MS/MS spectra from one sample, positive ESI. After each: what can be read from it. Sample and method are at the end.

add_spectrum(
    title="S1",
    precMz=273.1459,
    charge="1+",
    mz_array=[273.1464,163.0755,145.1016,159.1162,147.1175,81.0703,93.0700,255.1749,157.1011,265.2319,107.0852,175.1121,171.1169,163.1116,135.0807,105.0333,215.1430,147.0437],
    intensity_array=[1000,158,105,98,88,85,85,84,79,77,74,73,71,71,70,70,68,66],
    ann=["precursor","C10H11O2+","C11H13+","C12H15+","C11H15+","C6H9+","C7H9+","","C12H13+","","C8H11+","C12H15O+ loss of C3H7NaO2","C13H15+","C11H15O+","C9H11O+","C7H5O+","C15H19O+ loss of H3NaO2","C9H7O2+"]
)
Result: Tentative composition C15H22NaO3+. RT 4.2 min.

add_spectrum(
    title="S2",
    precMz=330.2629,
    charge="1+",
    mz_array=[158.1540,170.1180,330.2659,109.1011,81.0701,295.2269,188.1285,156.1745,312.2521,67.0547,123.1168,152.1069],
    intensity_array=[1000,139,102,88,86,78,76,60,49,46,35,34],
    ann=["C9H20NO+","C9H16NO2+","precursor","C8H13+","C6H9+","C18H31O3+ loss of H2O + NH3","C9H18NO3+","C10H22N+","","C5H7+","",""]
)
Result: Likely formula C18H35NO4 ([M+H]+, ion C18H36NO4+). RT 3.7 min.

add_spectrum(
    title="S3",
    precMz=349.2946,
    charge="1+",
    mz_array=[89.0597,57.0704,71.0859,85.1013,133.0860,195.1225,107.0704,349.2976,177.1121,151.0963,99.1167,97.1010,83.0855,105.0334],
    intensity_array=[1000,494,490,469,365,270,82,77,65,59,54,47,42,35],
    ann=["","C4H9+","C5H11+","C6H13+","","C8H19O5+","C4H11O3+","precursor","","C6H15O4+","C7H15+","C7H13+","C6H11+",""]
)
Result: Likely 2-[2-[2-(2-undecoxyethoxy)ethoxy]ethoxy]ethanol, CCCCCCCCCCCOCCOCCOCCOCCO or a close isomer (C19H40O5, [M+H]+). Likely class: Organooxygen compounds. RT 5.4 min.
Structure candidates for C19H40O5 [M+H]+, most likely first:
2-[2-[2-(2-undecoxyethoxy)ethoxy]ethoxy]ethanol, CCCCCCCCCCCOCCOCCOCCOCCO 72%
not listed 28%

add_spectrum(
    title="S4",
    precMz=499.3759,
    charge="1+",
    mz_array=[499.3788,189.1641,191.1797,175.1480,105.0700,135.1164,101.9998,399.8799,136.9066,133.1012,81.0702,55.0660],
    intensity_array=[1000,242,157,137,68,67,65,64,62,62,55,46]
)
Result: Small ions: 135.1164 C10H15+, 133.1012 C10H13+, 105.0700 C8H9+, 81.0702 C6H9+. Formula: undetermined. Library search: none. RT 6.6 min.

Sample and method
Sample origin: Homo sapiens
MS platform: Q Exactive
Preparation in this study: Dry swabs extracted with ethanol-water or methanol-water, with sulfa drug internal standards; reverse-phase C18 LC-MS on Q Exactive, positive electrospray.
Material: nasal cavity swab
Clinical group: Staphylococcus aureus device infection
Extract: ethanol-water (1:1)
Time: day 1
Treatment: bacteriophage therapy with antibiotics
Method: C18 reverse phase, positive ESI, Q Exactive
Data set: Bacteriophage
